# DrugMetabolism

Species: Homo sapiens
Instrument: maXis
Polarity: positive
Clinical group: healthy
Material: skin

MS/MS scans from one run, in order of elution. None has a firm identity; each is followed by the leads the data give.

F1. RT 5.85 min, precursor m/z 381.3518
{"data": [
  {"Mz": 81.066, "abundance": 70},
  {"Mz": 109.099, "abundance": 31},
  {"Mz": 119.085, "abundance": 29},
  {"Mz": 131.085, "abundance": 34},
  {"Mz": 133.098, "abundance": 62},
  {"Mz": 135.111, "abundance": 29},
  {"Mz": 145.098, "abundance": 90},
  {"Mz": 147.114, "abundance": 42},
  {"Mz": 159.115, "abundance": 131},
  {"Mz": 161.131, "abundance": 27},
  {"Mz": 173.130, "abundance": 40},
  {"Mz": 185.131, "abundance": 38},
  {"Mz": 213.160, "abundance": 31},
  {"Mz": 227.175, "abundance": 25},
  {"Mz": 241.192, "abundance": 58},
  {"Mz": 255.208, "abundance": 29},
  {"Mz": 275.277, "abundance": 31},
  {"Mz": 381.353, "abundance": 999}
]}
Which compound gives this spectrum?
Tentative composition C28H45+.

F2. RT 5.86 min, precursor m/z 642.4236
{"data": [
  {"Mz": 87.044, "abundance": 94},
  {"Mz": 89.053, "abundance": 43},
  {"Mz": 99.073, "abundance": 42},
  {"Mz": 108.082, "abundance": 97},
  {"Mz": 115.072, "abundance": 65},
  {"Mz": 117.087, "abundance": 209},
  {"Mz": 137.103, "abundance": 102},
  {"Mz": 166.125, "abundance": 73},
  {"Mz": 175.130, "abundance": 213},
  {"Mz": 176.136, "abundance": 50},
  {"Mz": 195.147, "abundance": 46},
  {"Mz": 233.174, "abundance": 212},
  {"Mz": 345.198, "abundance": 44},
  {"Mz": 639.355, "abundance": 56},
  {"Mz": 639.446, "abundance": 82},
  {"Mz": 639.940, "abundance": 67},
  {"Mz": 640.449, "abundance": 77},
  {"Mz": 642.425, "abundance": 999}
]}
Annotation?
By mass alone: 87.044 C4H7O2+.

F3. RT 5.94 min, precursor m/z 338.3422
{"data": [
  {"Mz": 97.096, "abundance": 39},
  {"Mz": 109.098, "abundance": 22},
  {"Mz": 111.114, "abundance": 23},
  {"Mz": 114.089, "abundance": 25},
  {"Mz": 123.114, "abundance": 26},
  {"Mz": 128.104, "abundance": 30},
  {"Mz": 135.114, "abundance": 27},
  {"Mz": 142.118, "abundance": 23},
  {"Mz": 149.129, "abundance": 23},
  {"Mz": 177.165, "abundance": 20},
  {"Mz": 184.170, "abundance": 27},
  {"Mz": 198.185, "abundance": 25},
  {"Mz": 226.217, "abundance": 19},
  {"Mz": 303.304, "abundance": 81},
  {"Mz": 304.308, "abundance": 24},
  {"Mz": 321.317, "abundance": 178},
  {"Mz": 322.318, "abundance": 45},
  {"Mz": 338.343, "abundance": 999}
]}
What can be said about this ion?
Probably FA 22:1 amide, C22H43NO, as [M+H]+. A better scan would help confirm this. (p = 0.77).
Annotated peaks: 177.165 C13H21+; 184.170 C11H22NO+; 198.185 C12H24NO+; 226.217 C14H28NO+; 303.304 C22H39+ loss of H2O + NH3; 321.317 C22H41O+ loss of NH3; 338.343 C22H44NO+ (precursor)

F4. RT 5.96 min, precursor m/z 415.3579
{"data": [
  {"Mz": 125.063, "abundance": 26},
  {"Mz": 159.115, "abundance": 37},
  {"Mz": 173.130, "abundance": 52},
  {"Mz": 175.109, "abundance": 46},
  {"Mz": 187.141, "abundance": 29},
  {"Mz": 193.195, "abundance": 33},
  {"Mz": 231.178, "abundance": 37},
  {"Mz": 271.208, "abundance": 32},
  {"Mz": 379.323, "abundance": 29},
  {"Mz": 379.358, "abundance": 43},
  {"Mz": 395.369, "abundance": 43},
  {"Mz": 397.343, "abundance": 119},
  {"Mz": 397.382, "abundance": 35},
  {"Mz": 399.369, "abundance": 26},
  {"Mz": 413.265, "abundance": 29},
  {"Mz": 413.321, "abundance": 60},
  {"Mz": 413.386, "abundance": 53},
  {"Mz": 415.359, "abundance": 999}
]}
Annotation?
Tentative composition C28H47O2+.

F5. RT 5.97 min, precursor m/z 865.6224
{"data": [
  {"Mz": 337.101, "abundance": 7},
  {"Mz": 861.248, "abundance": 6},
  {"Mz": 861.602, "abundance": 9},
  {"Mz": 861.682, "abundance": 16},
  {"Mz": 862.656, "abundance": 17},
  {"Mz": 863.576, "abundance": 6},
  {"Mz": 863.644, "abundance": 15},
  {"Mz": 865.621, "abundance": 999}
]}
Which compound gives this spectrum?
Tentative composition C44H90NaO14+. Another ion of the same compound would help confirm this.

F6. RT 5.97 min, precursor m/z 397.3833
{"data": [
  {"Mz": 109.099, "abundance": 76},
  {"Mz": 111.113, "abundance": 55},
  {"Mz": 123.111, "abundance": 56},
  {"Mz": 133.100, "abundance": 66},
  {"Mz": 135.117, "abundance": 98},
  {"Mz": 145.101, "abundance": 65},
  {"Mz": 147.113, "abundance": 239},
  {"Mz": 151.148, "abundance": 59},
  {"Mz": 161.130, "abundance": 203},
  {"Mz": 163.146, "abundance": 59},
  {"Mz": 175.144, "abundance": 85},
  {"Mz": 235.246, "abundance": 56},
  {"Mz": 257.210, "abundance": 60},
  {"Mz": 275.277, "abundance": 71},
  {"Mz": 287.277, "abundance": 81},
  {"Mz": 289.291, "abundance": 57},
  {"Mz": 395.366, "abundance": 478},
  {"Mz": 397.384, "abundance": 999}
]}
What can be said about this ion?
Tentative composition C29H49+.

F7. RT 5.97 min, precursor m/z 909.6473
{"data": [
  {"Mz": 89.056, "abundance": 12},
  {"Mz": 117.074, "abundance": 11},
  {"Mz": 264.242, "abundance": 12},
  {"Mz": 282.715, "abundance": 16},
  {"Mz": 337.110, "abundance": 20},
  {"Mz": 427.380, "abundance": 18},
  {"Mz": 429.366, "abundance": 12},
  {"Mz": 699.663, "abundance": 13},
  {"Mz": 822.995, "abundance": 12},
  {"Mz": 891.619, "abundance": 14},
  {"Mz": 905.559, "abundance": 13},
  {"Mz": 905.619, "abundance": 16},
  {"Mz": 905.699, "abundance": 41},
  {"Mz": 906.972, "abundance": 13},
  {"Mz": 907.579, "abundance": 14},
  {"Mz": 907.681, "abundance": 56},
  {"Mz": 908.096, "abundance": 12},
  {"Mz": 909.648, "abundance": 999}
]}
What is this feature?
Tentative composition C46H94NaO15+. Another ion of the same compound would help confirm this.

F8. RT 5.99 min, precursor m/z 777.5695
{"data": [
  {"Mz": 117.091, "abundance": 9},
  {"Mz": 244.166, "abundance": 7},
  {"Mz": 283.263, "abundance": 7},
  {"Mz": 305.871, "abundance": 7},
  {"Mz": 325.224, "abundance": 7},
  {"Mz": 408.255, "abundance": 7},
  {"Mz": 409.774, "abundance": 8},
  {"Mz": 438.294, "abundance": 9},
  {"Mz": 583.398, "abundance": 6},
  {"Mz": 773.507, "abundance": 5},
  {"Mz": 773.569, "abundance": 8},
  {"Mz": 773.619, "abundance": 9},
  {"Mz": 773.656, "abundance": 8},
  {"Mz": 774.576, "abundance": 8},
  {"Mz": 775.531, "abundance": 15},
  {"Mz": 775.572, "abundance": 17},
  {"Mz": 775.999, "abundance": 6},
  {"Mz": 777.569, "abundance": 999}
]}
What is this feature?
Tentative composition C40H82NaO12+. Another ion of the same compound would help confirm this.

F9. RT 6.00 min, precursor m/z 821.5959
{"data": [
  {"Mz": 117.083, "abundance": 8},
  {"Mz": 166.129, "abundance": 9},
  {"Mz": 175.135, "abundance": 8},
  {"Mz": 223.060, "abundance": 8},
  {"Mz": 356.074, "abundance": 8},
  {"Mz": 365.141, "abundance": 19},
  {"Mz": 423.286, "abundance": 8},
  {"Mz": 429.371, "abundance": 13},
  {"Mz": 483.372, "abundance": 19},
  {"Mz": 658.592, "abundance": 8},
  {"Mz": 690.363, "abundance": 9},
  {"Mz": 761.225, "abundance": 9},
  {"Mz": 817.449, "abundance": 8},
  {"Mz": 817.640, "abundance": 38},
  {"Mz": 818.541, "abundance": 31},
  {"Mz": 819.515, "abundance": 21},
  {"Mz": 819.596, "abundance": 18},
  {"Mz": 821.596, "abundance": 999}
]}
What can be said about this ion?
Tentative composition C42H86NaO13+. Another ion of the same compound would help confirm this.

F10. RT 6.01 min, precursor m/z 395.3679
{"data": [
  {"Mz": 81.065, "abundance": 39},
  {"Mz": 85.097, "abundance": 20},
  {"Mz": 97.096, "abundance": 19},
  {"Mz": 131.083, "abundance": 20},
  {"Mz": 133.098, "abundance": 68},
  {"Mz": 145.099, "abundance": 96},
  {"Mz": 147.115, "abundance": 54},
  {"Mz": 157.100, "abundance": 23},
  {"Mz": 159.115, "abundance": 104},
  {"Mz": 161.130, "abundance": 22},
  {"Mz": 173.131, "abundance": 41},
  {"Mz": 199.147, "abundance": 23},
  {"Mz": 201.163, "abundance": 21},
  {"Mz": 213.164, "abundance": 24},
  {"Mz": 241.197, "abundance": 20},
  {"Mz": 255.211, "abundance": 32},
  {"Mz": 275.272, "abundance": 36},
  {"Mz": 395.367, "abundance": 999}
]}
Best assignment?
Tentative composition C29H47+. Class: Steroids and steroid derivatives. (p = 0.88).
Structure candidates, most likely first: Ikshusterol, CCC(CCC(C)C1CCC2C3C(O)C=C4CC(O)CCC4(C)C3CCC12C)C(C)C as [M+H-2H2O]+, p=0.19; Stigmast-4-ene-3,6-diol, CCC(CCC(C)C1CCC2C3CC(O)C4=CC(O)CCC4(C)C3CCC12C)C(C)C as [M+H-2H2O]+, p=0.04; CCC(CCC(C)C1CCC2C3C=CC4=CC=CCC4(C)C3CCC12C)C(C)C as [M+H]+, p=0.04; none of these, p=0.73
Annotated peaks: 147.115 C11H15+; 157.100 C12H13+; 159.115 C12H15+; 161.130 C12H17+; 173.131 C13H17+; 199.147 C15H19+; 201.163 C15H21+; 213.164 C16H21+; 255.211 C19H27+; 275.272 C20H35+; 395.367 C29H47+ (precursor)

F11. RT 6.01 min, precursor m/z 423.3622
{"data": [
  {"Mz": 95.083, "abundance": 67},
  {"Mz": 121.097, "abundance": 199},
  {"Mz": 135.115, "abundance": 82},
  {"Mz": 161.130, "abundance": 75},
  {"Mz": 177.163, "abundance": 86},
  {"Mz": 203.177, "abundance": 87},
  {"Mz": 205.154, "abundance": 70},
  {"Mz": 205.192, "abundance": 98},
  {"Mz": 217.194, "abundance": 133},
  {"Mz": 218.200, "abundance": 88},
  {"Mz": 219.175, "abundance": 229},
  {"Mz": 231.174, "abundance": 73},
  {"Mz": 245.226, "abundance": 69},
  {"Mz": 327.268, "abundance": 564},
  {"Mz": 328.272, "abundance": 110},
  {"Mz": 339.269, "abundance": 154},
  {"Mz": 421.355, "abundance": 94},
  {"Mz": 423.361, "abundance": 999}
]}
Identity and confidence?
Ion C30H47O+, likely [M+H]+ of C30H46O; structure open. (p = 0.83).
Annotated peaks: 135.115 C10H15+; 177.163 C13H21+; 203.177 C15H23+; 205.192 C15H25+; 217.194 C16H25+; 219.175 C15H23O+; 231.174 C16H23O+; 245.226 C18H29+; 327.268 C23H35O+ loss of C7H12; 339.269 C24H35O+ loss of C6H12

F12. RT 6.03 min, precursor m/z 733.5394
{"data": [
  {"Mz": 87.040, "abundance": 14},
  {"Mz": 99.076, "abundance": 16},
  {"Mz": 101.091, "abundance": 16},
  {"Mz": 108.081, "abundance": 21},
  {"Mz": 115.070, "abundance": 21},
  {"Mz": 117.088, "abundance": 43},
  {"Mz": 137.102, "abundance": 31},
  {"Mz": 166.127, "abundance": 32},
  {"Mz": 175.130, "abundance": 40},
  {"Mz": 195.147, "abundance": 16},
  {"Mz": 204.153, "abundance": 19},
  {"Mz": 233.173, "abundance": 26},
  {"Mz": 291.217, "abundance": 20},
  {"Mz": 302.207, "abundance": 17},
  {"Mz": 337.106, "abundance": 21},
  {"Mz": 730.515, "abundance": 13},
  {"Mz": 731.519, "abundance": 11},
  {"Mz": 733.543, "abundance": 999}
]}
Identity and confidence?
Tentative composition C38H78NaO11+. Another ion of the same compound would help confirm this.

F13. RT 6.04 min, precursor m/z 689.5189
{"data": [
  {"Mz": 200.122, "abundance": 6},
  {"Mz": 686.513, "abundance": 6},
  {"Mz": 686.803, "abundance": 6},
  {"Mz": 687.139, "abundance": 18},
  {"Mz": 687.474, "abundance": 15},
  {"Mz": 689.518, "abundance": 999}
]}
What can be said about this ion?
Tentative composition C36H74NaO10+. Another ion of the same compound would help confirm this.

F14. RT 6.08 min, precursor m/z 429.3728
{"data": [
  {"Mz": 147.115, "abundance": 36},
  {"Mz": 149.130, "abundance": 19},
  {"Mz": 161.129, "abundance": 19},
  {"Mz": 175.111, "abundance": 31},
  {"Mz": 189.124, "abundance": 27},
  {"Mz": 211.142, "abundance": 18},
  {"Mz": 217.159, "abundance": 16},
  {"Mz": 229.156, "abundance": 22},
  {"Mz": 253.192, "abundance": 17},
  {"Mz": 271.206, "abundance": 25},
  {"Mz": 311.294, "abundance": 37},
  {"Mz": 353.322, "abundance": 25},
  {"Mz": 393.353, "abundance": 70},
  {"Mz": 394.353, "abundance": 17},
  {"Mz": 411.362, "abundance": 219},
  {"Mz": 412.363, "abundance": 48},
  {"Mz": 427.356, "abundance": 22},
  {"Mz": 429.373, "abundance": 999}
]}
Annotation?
Ion C29H49O2+, likely [M+H]+ of C29H48O2; structure open. (p = 0.76).
Structure candidates for C29H48O2 [M+H]+, most likely first: CCC(CCC(C)C1CCC2C3C(=O)C=C4CC(O)CCC4(C)C3CCC12C)C(C)C, p=0.12; CCC(CCC(C)C1CCC2C3C(C=O)=C4CC(O)CCC4(C)C3CCC12C)C(C)C, p=0.08; Stigmastane-3,6-dione, CCC(CCC(C)C1CCC2C3CC(=O)C4CC(=O)CCC4(C)C3CCC12C)C(C)C, p=0.04; none of these, p=0.76
Annotated peaks: 147.115 C11H15+; 175.111 C12H15O+; 217.159 C15H21O+; 229.156 C16H21O+; 271.206 C19H27O+; 311.294 C20H39O2+; 353.322 C26H41+ loss of C3H8O2; 393.353 C29H45+ loss of 2 H2O; 411.362 C29H47O+ loss of H2O; 429.373 C29H49O2+ (precursor)

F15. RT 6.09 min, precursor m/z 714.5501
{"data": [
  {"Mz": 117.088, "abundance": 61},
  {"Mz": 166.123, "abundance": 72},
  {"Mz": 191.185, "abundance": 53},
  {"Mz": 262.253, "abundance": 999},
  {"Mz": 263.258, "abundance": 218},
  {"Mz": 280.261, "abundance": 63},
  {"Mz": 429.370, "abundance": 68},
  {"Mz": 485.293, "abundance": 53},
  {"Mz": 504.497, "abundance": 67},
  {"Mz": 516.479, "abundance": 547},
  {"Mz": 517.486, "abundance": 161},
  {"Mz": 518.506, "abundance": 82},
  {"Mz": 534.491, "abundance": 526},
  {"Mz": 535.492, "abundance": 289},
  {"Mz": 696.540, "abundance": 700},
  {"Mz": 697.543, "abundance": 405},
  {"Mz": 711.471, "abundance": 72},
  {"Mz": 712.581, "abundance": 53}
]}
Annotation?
A weak lead: HexCer 34:2;O3, C40H75NO9, [M+H]+. (p = 0.58).
Annotated peaks: 166.123 C10H16NO+; 262.253 C18H32N+; 280.261 C18H34NO+; 516.479 C34H62NO2+; 534.491 C34H64NO3+; 696.540 C40H74NO8+ loss of H2O

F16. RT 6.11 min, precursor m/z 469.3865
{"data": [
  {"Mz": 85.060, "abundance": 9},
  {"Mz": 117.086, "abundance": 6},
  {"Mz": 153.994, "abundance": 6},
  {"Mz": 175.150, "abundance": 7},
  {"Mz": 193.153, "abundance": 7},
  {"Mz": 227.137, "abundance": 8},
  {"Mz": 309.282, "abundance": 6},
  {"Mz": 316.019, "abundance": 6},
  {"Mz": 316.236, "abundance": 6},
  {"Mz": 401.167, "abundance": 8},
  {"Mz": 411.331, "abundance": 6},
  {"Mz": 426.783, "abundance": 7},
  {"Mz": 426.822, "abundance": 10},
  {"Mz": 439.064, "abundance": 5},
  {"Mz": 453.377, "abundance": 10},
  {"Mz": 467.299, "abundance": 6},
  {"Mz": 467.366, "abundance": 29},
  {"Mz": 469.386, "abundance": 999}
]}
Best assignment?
Tentative composition C26H54NaO5+. Another ion of the same compound would help confirm this.

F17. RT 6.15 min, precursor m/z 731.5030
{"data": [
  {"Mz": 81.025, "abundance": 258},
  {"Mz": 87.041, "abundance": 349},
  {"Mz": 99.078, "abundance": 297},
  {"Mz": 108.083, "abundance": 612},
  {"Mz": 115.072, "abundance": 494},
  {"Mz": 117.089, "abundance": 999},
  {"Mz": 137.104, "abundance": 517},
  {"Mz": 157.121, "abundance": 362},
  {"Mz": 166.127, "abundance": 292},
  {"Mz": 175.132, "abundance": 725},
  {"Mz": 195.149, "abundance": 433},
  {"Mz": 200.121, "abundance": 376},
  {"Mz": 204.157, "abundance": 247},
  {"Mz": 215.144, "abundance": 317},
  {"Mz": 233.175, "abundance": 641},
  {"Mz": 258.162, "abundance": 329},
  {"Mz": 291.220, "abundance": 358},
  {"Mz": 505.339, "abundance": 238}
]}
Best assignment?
Tentative composition C41H73NaO7P+. Another ion of the same compound would help confirm this.

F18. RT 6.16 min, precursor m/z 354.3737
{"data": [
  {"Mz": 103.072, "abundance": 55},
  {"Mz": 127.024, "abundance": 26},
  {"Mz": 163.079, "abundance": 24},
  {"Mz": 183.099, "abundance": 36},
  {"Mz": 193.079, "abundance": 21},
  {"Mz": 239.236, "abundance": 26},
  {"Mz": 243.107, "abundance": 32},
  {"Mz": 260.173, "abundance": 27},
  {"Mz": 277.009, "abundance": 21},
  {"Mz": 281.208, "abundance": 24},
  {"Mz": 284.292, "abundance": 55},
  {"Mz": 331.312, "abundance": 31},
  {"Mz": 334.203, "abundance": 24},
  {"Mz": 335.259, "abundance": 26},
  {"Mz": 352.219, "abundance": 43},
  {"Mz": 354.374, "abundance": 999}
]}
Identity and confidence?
Tentative composition C23H48NO+. A better scan would help confirm this.

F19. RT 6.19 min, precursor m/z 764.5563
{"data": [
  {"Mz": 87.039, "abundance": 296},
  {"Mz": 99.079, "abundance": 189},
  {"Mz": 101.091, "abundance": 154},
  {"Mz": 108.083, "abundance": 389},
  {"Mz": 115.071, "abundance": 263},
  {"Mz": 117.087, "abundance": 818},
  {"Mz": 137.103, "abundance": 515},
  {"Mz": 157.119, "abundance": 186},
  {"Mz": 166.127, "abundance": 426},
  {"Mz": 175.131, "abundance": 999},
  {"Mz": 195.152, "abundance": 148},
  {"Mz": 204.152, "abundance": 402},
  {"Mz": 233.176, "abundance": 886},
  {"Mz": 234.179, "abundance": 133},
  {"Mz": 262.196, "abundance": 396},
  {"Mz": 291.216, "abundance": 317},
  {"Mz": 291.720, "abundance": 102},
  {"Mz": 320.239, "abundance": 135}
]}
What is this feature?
Tentative composition C42H79NNaO9+. Another ion of the same compound would help confirm this.

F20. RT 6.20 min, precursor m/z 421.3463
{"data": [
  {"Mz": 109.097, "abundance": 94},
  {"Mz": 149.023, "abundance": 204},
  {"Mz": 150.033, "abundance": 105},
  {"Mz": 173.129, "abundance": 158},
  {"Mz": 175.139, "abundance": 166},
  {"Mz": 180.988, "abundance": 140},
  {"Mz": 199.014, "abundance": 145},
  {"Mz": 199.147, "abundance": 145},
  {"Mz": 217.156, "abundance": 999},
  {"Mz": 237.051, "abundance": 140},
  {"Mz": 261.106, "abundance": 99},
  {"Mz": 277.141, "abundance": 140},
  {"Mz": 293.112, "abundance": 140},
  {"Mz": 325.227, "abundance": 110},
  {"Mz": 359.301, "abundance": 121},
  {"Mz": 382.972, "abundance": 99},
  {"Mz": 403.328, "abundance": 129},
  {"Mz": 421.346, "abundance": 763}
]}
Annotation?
Tentative composition C30H45O+. A better scan would help confirm this.

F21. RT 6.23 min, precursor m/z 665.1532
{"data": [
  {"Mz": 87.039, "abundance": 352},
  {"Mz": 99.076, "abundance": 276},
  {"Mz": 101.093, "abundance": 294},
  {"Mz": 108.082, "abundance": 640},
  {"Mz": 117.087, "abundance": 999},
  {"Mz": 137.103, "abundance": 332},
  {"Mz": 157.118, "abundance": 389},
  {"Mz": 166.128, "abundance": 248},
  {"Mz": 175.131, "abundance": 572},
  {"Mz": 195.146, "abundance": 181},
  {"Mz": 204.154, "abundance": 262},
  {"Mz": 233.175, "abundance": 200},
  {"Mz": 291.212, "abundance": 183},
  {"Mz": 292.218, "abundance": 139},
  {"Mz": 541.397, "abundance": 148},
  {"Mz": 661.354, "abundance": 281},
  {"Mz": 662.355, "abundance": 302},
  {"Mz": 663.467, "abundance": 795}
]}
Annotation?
By mass alone: 108.082 C7H10N+.

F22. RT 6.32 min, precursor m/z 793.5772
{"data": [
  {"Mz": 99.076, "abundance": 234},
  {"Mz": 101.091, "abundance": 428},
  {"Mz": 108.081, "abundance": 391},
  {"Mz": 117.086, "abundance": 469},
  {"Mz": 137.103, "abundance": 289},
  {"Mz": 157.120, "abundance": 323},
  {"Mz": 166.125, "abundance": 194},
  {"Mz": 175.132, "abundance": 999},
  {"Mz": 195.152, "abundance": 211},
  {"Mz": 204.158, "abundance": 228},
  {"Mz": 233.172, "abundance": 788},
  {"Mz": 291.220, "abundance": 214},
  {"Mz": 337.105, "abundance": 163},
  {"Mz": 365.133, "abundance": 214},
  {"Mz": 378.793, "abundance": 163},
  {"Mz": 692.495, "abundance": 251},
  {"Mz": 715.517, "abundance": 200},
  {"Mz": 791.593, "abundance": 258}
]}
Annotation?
Tentative composition C44H83NaO8P+. Another ion of the same compound would help confirm this.

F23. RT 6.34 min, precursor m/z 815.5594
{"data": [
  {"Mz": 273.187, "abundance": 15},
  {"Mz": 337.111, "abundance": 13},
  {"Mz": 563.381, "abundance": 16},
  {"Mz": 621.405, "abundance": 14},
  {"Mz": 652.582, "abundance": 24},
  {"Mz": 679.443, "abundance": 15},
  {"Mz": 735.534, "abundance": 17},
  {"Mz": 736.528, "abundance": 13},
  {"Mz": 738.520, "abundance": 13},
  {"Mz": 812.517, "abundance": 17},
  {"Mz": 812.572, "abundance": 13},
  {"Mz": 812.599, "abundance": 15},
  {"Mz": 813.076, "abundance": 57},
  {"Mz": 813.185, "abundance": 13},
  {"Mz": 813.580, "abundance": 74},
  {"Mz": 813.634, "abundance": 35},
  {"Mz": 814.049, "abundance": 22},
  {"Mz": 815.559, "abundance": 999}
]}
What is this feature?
Tentative composition C46H81NaO8P+. Another ion of the same compound would help confirm this.

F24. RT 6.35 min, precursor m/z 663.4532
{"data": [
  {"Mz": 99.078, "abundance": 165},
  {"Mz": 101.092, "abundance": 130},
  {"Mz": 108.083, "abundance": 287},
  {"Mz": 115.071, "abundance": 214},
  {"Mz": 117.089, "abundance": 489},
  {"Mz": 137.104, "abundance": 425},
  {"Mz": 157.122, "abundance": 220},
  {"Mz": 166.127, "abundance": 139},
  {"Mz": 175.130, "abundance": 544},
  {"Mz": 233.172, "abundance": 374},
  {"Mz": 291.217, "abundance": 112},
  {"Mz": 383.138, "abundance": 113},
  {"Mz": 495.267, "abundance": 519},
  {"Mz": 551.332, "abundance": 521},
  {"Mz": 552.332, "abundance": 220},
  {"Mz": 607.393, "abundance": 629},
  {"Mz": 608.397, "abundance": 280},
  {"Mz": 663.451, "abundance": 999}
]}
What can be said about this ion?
Tentatively Tris(2,4-di-tert-butylphenyl)phosphate, CC(C)(C)c1ccc(OP(=O)(Oc2ccc(C(C)(C)C)cc2C(C)(C)C)Oc2ccc(C(C)(C)C)cc2C(C)(C)C)c(C(C)(C)C)c1 or a related isomer (C42H63O4P, [M+H]+).

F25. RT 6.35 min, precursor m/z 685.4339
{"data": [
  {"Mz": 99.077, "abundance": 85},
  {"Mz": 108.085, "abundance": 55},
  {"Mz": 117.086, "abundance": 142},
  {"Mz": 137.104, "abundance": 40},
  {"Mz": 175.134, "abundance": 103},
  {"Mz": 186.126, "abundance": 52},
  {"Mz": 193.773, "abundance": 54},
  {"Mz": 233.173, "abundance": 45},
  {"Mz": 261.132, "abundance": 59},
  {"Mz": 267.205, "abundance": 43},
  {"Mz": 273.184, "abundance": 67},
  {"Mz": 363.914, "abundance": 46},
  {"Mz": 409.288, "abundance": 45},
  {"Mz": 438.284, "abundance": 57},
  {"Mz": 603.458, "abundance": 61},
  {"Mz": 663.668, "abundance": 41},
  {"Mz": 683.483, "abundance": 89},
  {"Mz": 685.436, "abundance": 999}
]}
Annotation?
Composition C42H63NaO4P+; not identified further. Another ion of the same compound would help confirm this.
